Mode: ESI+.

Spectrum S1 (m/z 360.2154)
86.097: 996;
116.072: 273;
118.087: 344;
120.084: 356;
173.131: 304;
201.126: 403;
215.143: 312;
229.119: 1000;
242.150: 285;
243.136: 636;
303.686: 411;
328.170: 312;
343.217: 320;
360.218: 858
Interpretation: By mass alone: 118.087 C5H12NO2+, 116.072 C5H10NO2+, 86.097 C5H12N+. Often a marker: 86.097 (leucine or isoleucine immonium); isomers are possible. RT = 2.3 min

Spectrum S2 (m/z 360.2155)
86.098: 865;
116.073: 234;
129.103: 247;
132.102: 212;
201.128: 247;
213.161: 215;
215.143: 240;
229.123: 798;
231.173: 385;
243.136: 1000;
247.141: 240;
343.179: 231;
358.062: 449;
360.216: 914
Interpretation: Ion C16H30N3O6+, likely [M+H]+ of C16H29N3O6; structure open. A better scan would help confirm this. Estimated probability 0.90. RT = 2.3 min.
Peaks:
- 86.098: C5H12N+
- 129.103: C6H13N2O+
- 132.102: C6H14NO2+
- 201.128: C14H17O+ (loss of C2H13N3O5)
- 213.161: C11H21N2O2+ (loss of C5H9NO4)
- 215.143: C15H19O+ (loss of CH11N3O5)
- 229.123: C15H17O2+ (loss of CH13N3O4)
- 243.136: C11H19N2O4+ (loss of C5H11NO2)
- 360.216: C16H30N3O6+ (precursor)

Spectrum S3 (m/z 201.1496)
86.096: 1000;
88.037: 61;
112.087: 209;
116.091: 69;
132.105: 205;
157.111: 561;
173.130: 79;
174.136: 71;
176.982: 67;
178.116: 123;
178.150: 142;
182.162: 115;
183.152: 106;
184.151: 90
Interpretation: Unassigned. RT = 2.2 min

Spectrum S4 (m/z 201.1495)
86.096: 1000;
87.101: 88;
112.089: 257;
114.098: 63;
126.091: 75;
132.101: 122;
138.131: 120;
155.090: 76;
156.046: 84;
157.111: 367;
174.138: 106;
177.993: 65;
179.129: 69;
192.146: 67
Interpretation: Neutral losses: HCN to 174.138. RT = 2.3 min

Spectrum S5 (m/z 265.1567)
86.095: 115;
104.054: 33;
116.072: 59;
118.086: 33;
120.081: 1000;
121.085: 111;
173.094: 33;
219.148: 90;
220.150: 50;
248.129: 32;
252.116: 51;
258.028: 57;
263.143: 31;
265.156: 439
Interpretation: [M+H]+ of C14H20N2O3; probably Phenylalanylvaline, CC(C)C(NC(=O)C(N)Cc1ccccc1)C(=O)O or a near isomer. Estimated probability 0.83. RT = 2.1 min.
Ranked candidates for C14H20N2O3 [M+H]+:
- 0.83 Phenylalanylvaline, CC(C)C(NC(=O)C(N)Cc1ccccc1)C(=O)O
- 0.17 not listed
Peaks:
- 86.095: C5H12N+ (loss of C9H9NO3)
- 116.072: C5H10NO2+ (loss of C9H11NO)
- 120.081: C8H10N+ (loss of C6H11NO3)
- 219.148: C13H19N2O+ (loss of CH2O2)
- 265.156: C14H21N2O3+ (precursor)

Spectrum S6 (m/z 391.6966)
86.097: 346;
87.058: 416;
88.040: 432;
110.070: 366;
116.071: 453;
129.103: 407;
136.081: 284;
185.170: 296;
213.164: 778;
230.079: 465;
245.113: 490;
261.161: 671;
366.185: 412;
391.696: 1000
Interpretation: By mass alone: 116.071 C5H10NO2+, 88.040 C3H6NO2+, 86.097 C5H12N+. Often a marker: 86.097 (leucine or isoleucine immonium); isomers are possible. RT = 2.3 min

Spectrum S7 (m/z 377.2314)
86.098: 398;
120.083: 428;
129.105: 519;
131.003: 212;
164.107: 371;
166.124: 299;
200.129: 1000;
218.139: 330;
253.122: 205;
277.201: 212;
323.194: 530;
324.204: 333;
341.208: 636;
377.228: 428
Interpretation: Tentative composition C17H33N2O7+. A better scan would help confirm this. Estimated probability 0.72. RT = 2.3 min.
Peaks:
- 86.098: C5H12N+
- 164.107: C10H14NO+
- 166.124: C10H16NO+
- 200.129: C10H18NO3+ (loss of C7H15NO4)
- 218.139: C10H20NO4+ (loss of C7H13NO3)
- 277.201: C14H29O5+ (loss of C3H4N2O2)
- 341.208: C17H29N2O5+ (loss of 2 H2O)
- 377.228: C17H33N2O7+ (precursor)

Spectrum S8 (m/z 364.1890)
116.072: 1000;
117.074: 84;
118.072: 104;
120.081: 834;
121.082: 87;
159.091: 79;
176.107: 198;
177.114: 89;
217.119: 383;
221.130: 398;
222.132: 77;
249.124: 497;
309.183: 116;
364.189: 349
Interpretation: Tentative composition C18H26N3O5+. A better scan would help confirm this. Estimated probability 0.78. RT = 2.1 min.
Ranked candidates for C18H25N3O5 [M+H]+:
- 0.10 Thr-Phe-Pro, CC(O)C(N)C(=O)NC(Cc1ccccc1)C(=O)N1CCCC1C(=O)O
- 0.07 Thr-Pro-Phe, CC(O)C(N)C(=O)N1CCCC1C(=O)NC(Cc1ccccc1)C(=O)O
- 0.03 CNC(CO)C(=O)NC(Cc1ccccc1)C(=O)N1CCCC1C(=O)O (in silico)
- 0.80 not listed
Peaks:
- 116.072: C5H10NO2+
- 120.081: C8H10N+
- 159.091: C10H11N2+
- 176.107: C11H14NO+ (loss of C7H12N2O4)
- 217.119: C9H17N2O4+ (loss of C9H9NO)
- 249.124: C13H17N2O3+ (loss of C5H9NO2)
- 309.183: C16H25N2O4+ (loss of C2HNO)
- 364.189: C18H26N3O5+ (precursor)

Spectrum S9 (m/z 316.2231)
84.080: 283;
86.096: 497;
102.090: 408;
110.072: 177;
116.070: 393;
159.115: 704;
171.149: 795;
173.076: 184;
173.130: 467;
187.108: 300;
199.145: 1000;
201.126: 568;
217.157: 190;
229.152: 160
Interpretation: Ranked ion formulas (unconfirmed): C15H30N3O4+ (score 0.27, explains 82%). By mass alone: 116.070 C5H10NO2+, 86.096 C5H12N+, 84.080 C5H10N+. Often a marker: 86.096 (leucine or isoleucine immonium), 84.080 (lysine or pipecolate immonium); isomers are possible. RT = 2.1 min

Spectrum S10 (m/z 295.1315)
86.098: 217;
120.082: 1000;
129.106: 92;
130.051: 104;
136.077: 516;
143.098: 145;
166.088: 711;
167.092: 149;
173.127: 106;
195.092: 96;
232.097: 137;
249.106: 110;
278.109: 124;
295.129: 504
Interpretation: Ion C14H19N2O5+, likely [M+H]+ of C14H18N2O5; structure open. Estimated probability 0.86. RT = 2.1 min.
Ranked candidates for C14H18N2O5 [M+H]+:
- 0.35 Glutamylphenylalanine, NC(CCC(=O)NC(Cc1ccccc1)C(=O)O)C(=O)O
- 0.65 not listed
Peaks:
- 86.098: C5H12N+
- 120.082: C8H10N+ (loss of C6H9NO5)
- 130.051: C5H8NO3+ (loss of C9H11NO2)
- 136.077: C8H10NO+ (loss of C6H9NO4)
- 166.088: C9H12NO2+ (loss of C5H7NO3)
- 195.092: C13H11N2+ (loss of CH8O5)
- 232.097: C13H14NO3+ (loss of CH5NO2)
- 295.129: C14H19N2O5+ (precursor)

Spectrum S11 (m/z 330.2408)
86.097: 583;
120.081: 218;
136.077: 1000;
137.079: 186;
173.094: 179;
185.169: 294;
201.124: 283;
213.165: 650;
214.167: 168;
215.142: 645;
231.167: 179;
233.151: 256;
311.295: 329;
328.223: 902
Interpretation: Ion C16H32N3O4+, likely [M+H]+ of C16H31N3O4; structure open. Estimated probability 0.73. RT = 2.3 min.
Peaks:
- 86.097: C5H12N+
- 120.081: C8H10N+
- 136.077: C8H10NO+ (loss of C8H22N2O3)
- 201.124: C9H17N2O3+ (loss of C7H15NO)
- 215.142: C15H19O+ (loss of CH13N3O3)

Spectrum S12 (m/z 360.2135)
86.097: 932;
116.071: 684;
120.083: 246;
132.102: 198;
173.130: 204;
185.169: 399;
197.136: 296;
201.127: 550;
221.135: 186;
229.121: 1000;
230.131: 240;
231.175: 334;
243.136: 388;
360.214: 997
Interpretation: Ion C16H30N3O6+, likely [M+H]+ of C16H29N3O6; structure open. A better scan would help confirm this. Estimated probability 0.92. RT = 2.4 min.
Peaks:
- 86.097: C5H12N+
- 116.071: C5H10NO2+
- 132.102: C6H14NO2+
- 173.130: C8H17N2O2+ (loss of C8H13NO4)
- 201.127: C14H17O+ (loss of C2H13N3O5)
- 229.121: C15H17O2+ (loss of CH13N3O4)
- 360.214: C16H30N3O6+ (precursor)

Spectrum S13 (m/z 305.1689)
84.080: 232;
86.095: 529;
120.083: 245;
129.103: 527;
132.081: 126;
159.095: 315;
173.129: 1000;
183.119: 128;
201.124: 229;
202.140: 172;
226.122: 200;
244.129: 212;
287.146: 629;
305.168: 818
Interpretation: Tentative composition C16H22N3O3+. What was isolated is the M+1 isotope of that ion. Estimated probability 0.60. RT = 2.3 min

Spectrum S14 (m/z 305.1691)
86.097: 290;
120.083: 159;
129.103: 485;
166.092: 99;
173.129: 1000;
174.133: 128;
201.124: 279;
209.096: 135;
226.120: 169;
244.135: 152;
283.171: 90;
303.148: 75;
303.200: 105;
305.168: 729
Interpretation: By mass alone: 86.097 C5H12N+. Often a marker: 86.097 (leucine or isoleucine immonium); isomers are possible. RT = 2.3 min

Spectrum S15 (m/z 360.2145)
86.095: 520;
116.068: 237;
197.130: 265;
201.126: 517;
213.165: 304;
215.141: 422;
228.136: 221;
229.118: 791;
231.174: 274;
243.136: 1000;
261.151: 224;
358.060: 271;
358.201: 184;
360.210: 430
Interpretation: Ion C16H30N3O6+, likely [M+H]+ of C16H29N3O6; structure open. Estimated probability 0.85. RT = 2.3 min.
Peaks:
- 201.126: C14H17O+ (loss of C2H13N3O5)
- 229.118: C10H17N2O4+ (loss of C6H13NO2)
- 360.210: C16H30N3O6+ (precursor)

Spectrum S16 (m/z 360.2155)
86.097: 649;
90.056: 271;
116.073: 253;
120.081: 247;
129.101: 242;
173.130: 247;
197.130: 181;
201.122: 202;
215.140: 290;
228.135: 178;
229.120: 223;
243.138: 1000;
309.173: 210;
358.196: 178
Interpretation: Ion C16H30N3O6+, likely [M+H]+ of C16H29N3O6; structure open. A better scan would help confirm this. Estimated probability 0.89. RT = 2.3 min.
Peaks:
- 86.097: C5H12N+
- 90.056: C3H8NO2+
- 120.081: C8H10N+
- 129.101: C6H13N2O+
- 197.130: C10H17N2O2+ (loss of C6H13NO4)
- 201.122: C9H17N2O3+ (loss of C7H13NO3)
- 215.140: C10H19N2O3+ (loss of C6H11NO3)
- 228.135: C10H18N3O3+ (loss of C6H12O3)

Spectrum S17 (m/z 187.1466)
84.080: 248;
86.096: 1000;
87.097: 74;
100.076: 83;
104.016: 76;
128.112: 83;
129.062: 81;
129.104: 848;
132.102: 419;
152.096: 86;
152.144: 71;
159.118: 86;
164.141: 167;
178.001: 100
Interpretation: By mass alone: 129.104 C6H13N2O+. RT = 2.2 min

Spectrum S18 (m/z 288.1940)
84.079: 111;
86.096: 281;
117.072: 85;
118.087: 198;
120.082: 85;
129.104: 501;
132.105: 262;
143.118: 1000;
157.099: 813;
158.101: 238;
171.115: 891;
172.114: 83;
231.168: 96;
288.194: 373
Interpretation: Tentative composition C13H26N3O4+. A better scan would help confirm this. RT = 2.2 min

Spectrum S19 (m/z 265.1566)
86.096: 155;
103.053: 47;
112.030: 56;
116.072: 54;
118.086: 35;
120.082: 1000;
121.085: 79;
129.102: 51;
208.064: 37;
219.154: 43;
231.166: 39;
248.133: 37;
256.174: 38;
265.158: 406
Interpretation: [M+H]+ of C14H20N2O3; probably Phenylalanylvaline, CC(C)C(NC(=O)C(N)Cc1ccccc1)C(=O)O or a near isomer. Likely class: Carboxylic acids and derivatives. Estimated probability 0.83. RT = 2.1 min.
Ranked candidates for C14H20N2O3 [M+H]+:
- 0.83 Phenylalanylvaline, CC(C)C(NC(=O)C(N)Cc1ccccc1)C(=O)O
- 0.17 not listed
Peaks:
- 86.096: C5H12N+ (loss of C9H9NO3)
- 103.053: C8H7+ (loss of C6H14N2O3)
- 116.072: C5H10NO2+ (loss of C9H11NO)
- 120.082: C8H10N+ (loss of C6H11NO3)
- 129.102: C6H13N2O+ (loss of C8H8O2)

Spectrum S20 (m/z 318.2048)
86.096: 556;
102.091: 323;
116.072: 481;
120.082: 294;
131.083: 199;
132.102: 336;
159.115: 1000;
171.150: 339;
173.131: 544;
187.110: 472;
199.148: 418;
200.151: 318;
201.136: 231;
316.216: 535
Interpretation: Ion C14H28N3O5+, likely [M+H]+ of C14H27N3O5; structure open. A better scan would help confirm this. Estimated probability 0.91. RT = 2.2 min.
Peaks:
- 86.096: C5H12N+
- 102.091: C5H12NO+
- 116.072: C5H10NO2+
- 120.082: C8H10N+ (loss of C6H18N2O5)
- 131.083: C5H11N2O2+ (loss of C9H17NO3)
- 132.102: C6H14NO2+ (loss of C8H14N2O3)
- 159.115: C12H15+ (loss of C2H13N3O5)
- 171.150: C9H19N2O+ (loss of C5H9NO4)
- 173.131: C13H17+ (loss of CH11N3O5)

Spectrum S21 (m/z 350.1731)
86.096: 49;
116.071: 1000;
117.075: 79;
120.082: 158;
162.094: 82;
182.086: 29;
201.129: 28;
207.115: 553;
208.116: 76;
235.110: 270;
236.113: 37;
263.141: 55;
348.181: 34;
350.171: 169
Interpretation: [M+H]+ of C17H23N3O5; probably Ser-Phe-Pro, NC(CO)C(=O)NC(Cc1ccccc1)C(=O)N1CCCC1C(=O)O or a near isomer. Estimated probability 0.71. RT = 2.2 min.
Ranked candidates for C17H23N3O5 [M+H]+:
- 0.71 Ser-Phe-Pro, NC(CO)C(=O)NC(Cc1ccccc1)C(=O)N1CCCC1C(=O)O
- 0.29 not listed
Peaks:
- 86.096: C5H12N+
- 116.071: C5H10NO2+
- 120.082: C8H10N+
- 207.115: C16H15+ (loss of CH9N3O5)
- 235.110: C12H15N2O3+ (loss of C5H9NO2)
- 350.171: C17H24N3O5+ (precursor)

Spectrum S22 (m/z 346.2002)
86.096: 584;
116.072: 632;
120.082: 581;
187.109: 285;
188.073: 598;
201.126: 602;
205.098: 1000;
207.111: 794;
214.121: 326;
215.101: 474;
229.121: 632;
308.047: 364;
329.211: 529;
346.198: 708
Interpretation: Ion C15H28N3O6+, likely [M+H]+ of C15H27N3O6; structure open. A better scan would help confirm this. Estimated probability 0.89. RT = 2.3 min.
Peaks:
- 86.096: C5H12N+
- 116.072: C5H10NO2+
- 120.082: C8H10N+
- 187.109: C8H15N2O3+ (loss of C7H13NO3)
- 201.126: C14H17O+ (loss of CH11N3O5)
- 214.121: C14H16NO+ (loss of CH12N2O5)
- 215.101: C9H15N2O4+ (loss of C6H13NO2)
- 346.198: C15H28N3O6+ (precursor)

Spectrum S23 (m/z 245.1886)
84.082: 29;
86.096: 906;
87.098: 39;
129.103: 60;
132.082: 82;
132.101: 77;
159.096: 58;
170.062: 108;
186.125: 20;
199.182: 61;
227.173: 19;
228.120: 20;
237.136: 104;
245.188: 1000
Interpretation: [M+H]+ of C12H24N2O3; probably H-Ile-Leu-OH, CCC(C)C(N)C(=O)NC(CC(C)C)C(=O)O or a near isomer. Estimated probability 0.76. RT = 2.1 min.
Ranked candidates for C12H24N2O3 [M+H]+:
- 0.30 Leucylleucine, CC(C)CC(N)C(=O)NC(CC(C)C)C(=O)O
- 0.08 H-Leu-Ile-OH, CCC(C)C(NC(=O)C(N)CC(C)C)C(=O)O
- 0.06 H-Ile-Leu-OH, CCC(C)C(N)C(=O)NC(CC(C)C)C(=O)O
- 0.04 Isoleucylisoleucine, CCC(C)C(N)C(=O)NC(C(=O)O)C(C)CC
- 0.52 not listed
Peaks:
- 86.096: C5H12N+ (loss of C7H13NO3)
- 129.103: C6H13N2O+ (loss of C6H12O2)
- 132.082: C9H10N+ (loss of C3H15NO3)
- 132.101: C6H14NO2+ (loss of C6H11NO)
- 199.182: C11H23N2O+ (loss of CH2O2)
- 245.188: C12H25N2O3+ (precursor)

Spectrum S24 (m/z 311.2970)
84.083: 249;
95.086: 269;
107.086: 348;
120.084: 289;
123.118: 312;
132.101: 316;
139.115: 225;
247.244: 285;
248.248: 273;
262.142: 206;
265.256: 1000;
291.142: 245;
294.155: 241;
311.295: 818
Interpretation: Neutral losses: C2H6O to 265.256. By mass alone: 123.118 C9H15+, 107.086 C8H11+, 95.086 C7H11+. RT = 2.1 min

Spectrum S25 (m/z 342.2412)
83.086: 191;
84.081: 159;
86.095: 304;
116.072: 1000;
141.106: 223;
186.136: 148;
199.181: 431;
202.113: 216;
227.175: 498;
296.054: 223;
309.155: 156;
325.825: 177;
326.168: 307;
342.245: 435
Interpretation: Ion C17H32N3O4+, likely [M+H]+ of C17H31N3O4; structure open. A better scan would help confirm this. Estimated probability 0.75. RT = 2.4 min.
Ranked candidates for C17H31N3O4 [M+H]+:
- 0.12 Leu-Ile-Pro, CCC(C)C(NC(=O)C(N)CC(C)C)C(=O)N1CCCC1C(=O)O
- 0.11 Ile-Ile-Pro, CCC(C)C(N)C(=O)NC(C(=O)N1CCCC1C(=O)O)C(C)CC
- 0.11 Ile-Leu-Pro, CCC(C)C(N)C(=O)NC(CC(C)C)C(=O)N1CCCC1C(=O)O
- 0.10 Leu-Leu-Pro, CC(C)CC(N)C(=O)NC(CC(C)C)C(=O)N1CCCC1C(=O)O
- 0.56 not listed
Peaks:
- 83.086: C6H11+
- 84.081: C5H10N+
- 86.095: C5H12N+
- 116.072: C5H10NO2+
- 199.181: C11H23N2O+ (loss of C6H9NO3)
- 227.175: C12H23N2O2+ (loss of C5H9NO2)

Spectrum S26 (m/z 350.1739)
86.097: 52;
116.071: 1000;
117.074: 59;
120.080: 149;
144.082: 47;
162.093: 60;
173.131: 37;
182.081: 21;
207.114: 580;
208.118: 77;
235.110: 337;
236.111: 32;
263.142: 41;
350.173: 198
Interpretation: [M+H]+ of C17H23N3O5; probably Ser-Phe-Pro, NC(CO)C(=O)NC(Cc1ccccc1)C(=O)N1CCCC1C(=O)O or a near isomer. Estimated probability 0.71. RT = 2.2 min.
Ranked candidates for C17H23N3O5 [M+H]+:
- 0.71 Ser-Phe-Pro, NC(CO)C(=O)NC(Cc1ccccc1)C(=O)N1CCCC1C(=O)O
- 0.29 not listed
Peaks:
- 86.097: C5H12N+
- 116.071: C5H10NO2+
- 120.080: C8H10N+
- 144.082: C10H10N+
- 207.114: C11H15N2O2+ (loss of C6H9NO3)
- 350.173: C17H24N3O5+ (precursor)

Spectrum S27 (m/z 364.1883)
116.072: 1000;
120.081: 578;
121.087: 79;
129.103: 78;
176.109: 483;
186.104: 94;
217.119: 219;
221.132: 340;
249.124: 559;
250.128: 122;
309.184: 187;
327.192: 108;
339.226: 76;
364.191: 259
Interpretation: Tentative composition C18H26N3O5+. A better scan would help confirm this. Estimated probability 0.78. RT = 2.1 min.
Ranked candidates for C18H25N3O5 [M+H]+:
- 0.10 Thr-Phe-Pro, CC(O)C(N)C(=O)NC(Cc1ccccc1)C(=O)N1CCCC1C(=O)O
- 0.07 Thr-Pro-Phe, CC(O)C(N)C(=O)N1CCCC1C(=O)NC(Cc1ccccc1)C(=O)O
- 0.03 CNC(CO)C(=O)NC(Cc1ccccc1)C(=O)N1CCCC1C(=O)O (in silico)
- 0.80 not listed
Peaks:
- 116.072: C5H10NO2+
- 120.081: C8H10N+
- 129.103: C6H13N2O+
- 186.104: C11H12N3+ (loss of C7H14O5)
- 217.119: C9H17N2O4+ (loss of C9H9NO)
- 221.132: C17H17+ (loss of CH9N3O5)
- 249.124: C13H17N2O3+ (loss of C5H9NO2)
- 364.191: C18H26N3O5+ (precursor)

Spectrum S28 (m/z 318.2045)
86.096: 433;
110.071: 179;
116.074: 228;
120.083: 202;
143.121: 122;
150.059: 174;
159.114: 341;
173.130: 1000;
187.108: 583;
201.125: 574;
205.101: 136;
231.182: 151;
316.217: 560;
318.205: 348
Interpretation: Ion C14H28N3O5+, likely [M+H]+ of C14H27N3O5; structure open. A better scan would help confirm this. Estimated probability 0.92. RT = 2.3 min.
Peaks:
- 86.096: C5H12N+
- 110.071: C5H8N3+
- 159.114: C7H15N2O2+ (loss of C7H13NO3)
- 173.130: C8H17N2O2+ (loss of C6H11NO3)
- 187.108: C8H15N2O3+ (loss of C6H13NO2)
- 201.125: C9H17N2O3+ (loss of C5H11NO2)
- 318.205: C14H28N3O5+ (precursor)

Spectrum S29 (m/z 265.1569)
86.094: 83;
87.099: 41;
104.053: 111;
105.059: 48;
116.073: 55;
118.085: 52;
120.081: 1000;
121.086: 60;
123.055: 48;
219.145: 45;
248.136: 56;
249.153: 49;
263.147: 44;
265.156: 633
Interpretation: Tentative composition C14H21N2O3+. Estimated probability 0.61. RT = 2.1 min.
Peaks:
- 118.085: C5H12NO2+ (loss of C9H9NO)
- 120.081: C8H10N+ (loss of C6H11NO3)
- 123.055: C6H7N2O+ (loss of C8H14O2)
- 265.156: C14H21N2O3+ (precursor)

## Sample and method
Source: Mus musculus
Acquired on: maXis
Health: NASH, HCC, CD8KO
Genotype: Cd8a knockout
Time: 11 months
Treatment: high-fat diet
Strain: C57Bl/6
Method: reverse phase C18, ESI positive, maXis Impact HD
Antibiotics: none
Extract: ethanol-water (9:1)
Material: feces
Study: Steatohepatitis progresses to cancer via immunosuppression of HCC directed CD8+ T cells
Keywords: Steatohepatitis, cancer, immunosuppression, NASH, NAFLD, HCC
